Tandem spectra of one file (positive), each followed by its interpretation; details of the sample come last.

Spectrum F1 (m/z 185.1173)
79.0548	25	C6H7+ (C4H10O3 lost)
81.0705	44	C6H9+ (C4H8O3 lost)
85.0653	73	C5H9O+ (C5H8O2 lost)
93.0704	27	C7H9+ (C3H8O3 lost)
95.0859	47	C7H11+ (C3H6O3 lost)
97.0653	36	C6H9O+ (C4H8O2 lost)
107.0858	85	C8H11+ (C2H6O3 lost)
109.0651	86	C7H9O+ (C3H8O2 lost)
111.0807	42	C7H11O+ (C3H6O2 lost)
121.1013	29
123.0805	58
125.0599	65	C7H9O2+ (C3H8O lost)
125.0962	100
128.1070	42
141.0909	32	C8H13O2+ (C2H4O lost)
149.0960	27
151.0754	37	C9H11O2+ (CH6O lost)
153.0546	45
163.9400	27
167.0703	27
167.1065	68	C10H15O2+ (H2O lost)
169.0856	29	C9H13O3+ (CH4 lost)
Best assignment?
C10H17O3+; most likely C10H16O3 as [M+H]+. No structure assigned. It comes off at 1.2 min.
Candidates for C10H16O3 [M+H]+, with the chance of each: 3-isopropenyl-6-oxoheptanoic acid, C=C(C)C(CCC(C)=O)CC(=O)O 0.14; not listed 0.86

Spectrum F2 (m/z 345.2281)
83.0860	21	C6H11+
93.0702	20	C7H9+
99.0443	17	C5H7O2+
105.0701	18	C8H9+
107.0857	36	C8H11+
109.1014	22	C8H13+
111.0806	14	C7H11O+
123.0805	26
125.0961	35
127.1117	45	C8H15O+
133.1010	14
151.1116	19	C10H15O+ (C8H18O5 lost)
155.1064	39	C9H15O2+ (C9H18O4 lost)
165.1271	16	C11H17O+ (C7H16O5 lost)
169.1220	15	C10H17O2+ (C8H16O4 lost)
175.1479	27	C13H19+ (C5H14O6 lost)
189.1269	19	C13H17O+ (C5H16O5 lost)
193.1584	60	C13H21O+ (C5H12O5 lost)
211.1689	90	C13H23O2+ (C5H10O4 lost)
275.2000	40
293.2103	54
311.2209	100
Which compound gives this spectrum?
Ion formula probably C18H33O6+. This ion alone may not settle the call. It comes off at 3.4 min.

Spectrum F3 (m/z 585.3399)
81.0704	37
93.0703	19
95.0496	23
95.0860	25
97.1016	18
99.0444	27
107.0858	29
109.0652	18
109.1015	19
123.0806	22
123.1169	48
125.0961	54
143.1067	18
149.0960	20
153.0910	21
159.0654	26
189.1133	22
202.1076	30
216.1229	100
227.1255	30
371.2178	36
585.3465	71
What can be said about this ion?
Fragments with one fitting formula: 143.1067 C8H15O2+, 123.1169 C9H15+, 109.1015 C8H13+, 109.0652 C7H9O+, 107.0858 C8H11+, 99.0444 C5H7O2+, 97.1016 C7H13+, 95.0860 C7H11+, 95.0496 C6H7O+, 93.0703 C7H9+, 81.0704 C6H9+. No formula scored well. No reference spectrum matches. It comes off at 4.4 min.

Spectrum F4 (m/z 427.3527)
81.0704	11	C6H9+
93.0703	11	C7H9+
95.0859	10	C7H11+
99.0444	13	C5H7O2+
107.0858	13	C8H11+
109.0650	7	C7H9O+
109.1014	9	C8H13+
111.0806	7	C7H11O+
112.0761	7	C6H10NO+
116.0708	50	C5H10NO2+
119.0858	9	C9H11+
121.1014	8
125.0962	20
133.0648	52	C9H9O+
158.0811	19	C7H12NO3+
205.1222	9	C13H17O2+
223.1322	12	C13H19O3+
350.2687	7	C21H36NO3+ (C3H11NO lost)
368.2791	23	C21H38NO4+ (C3H9N lost)
369.2824	7
393.2646	10
427.3525	100	precursor
Annotation?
Ion formula probably C24H47N2O4+. It comes off at 4.6 min.

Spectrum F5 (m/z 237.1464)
81.0704	61	C6H9+ (C6H13NaO3 lost)
83.0861	20	C6H11+ (C6H11NaO3 lost)
93.0704	21	C7H9+ (C5H13NaO3 lost)
95.0496	18	C6H7O+ (C6H15NaO2 lost)
95.0859	70	C7H11+ (C5H11NaO3 lost)
97.0652	16	C6H9O+ (C6H13NaO2 lost)
97.1015	16	C7H13+ (C5H9NaO3 lost)
105.0338	43
107.0858	28	C8H11+ (C4H11NaO3 lost)
109.0650	17	C7H9O+ (C5H13NaO2 lost)
109.1014	51	C8H13+ (C4H9NaO3 lost)
119.0855	21	C9H11+ (C3H11NaO3 lost)
121.1013	33
123.0805	16
123.1169	23	C9H15+ (C3H7NaO3 lost)
133.1010	16
135.1168	21	C10H15+ (C2H7NaO3 lost)
137.0962	25	C9H13O+ (C3H9NaO2 lost)
163.0753	49
167.0701	15
211.2054	57
237.1463	100	precursor
Identity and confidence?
Ion formula probably C12H22NaO3+. It comes off at 4.7 min.

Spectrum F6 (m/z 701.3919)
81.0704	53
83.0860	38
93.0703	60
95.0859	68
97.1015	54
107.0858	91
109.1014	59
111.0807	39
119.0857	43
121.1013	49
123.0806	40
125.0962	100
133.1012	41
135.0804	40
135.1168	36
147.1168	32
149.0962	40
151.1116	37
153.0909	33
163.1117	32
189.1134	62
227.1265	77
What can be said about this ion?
Fragments with one fitting formula: 163.1117 C11H15O+, 151.1116 C10H15O+, 147.1168 C11H15+, 135.1168 C10H15+, 119.0857 C9H11+, 111.0807 C7H11O+, 109.1014 C8H13+, 107.0858 C8H11+, 97.1015 C7H13+, 95.0859 C7H11+, 93.0703 C7H9+, 83.0860 C6H11+, 81.0704 C6H9+. No formula scored well. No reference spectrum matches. It comes off at 5.0 min.

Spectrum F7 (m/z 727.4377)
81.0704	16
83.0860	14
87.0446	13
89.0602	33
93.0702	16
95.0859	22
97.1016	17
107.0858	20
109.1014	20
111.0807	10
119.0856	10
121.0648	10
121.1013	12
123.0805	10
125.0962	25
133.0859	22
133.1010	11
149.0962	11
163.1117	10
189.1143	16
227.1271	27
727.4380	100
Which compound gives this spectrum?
Fragments with one fitting formula: 163.1117 C11H15O+, 121.0648 C8H9O+, 119.0856 C9H11+, 111.0807 C7H11O+, 109.1014 C8H13+, 107.0858 C8H11+, 97.1016 C7H13+, 95.0859 C7H11+, 93.0702 C7H9+, 89.0602 C4H9O2+, 87.0446 C4H7O2+, 83.0860 C6H11+, 81.0704 C6H9+. Commonly read as 89.0602 (polyethylene glycol unit), though other structures fit. Formula candidates: C37H63N2O12+ 0.21. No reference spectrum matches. It comes off at 5.4 min.

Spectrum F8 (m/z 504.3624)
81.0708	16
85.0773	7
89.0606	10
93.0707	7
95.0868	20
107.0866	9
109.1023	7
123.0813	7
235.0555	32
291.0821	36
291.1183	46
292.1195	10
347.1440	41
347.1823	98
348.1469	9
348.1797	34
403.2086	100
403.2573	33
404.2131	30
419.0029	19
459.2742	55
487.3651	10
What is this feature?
No formula scored well. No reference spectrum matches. It comes off at 6.1 min.

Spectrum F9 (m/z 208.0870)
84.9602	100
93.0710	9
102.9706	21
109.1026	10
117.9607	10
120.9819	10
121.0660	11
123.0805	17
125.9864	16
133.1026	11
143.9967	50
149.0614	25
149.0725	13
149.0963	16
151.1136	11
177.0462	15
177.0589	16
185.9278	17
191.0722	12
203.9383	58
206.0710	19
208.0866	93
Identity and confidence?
Losses from the precursor: CH5N to 177.0462. No formula scored well. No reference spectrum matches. It comes off at 8.1 min.

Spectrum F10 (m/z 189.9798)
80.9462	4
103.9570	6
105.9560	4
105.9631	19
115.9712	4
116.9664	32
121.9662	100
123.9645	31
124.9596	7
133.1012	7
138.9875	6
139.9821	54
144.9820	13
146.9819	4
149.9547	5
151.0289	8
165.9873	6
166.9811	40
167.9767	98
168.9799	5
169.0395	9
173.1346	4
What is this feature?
Likely inorganic or metal-containing ion. It comes off at 8.4 min.

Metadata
Source given for the study: drinking fountain
Acquired on: Q Exactive
Preparation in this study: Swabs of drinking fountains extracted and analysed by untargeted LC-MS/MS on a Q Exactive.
Setting: public drinking fountain
Material: drinking fountain swab
Study: Wide MS Course Human Habitat Group 5
Repository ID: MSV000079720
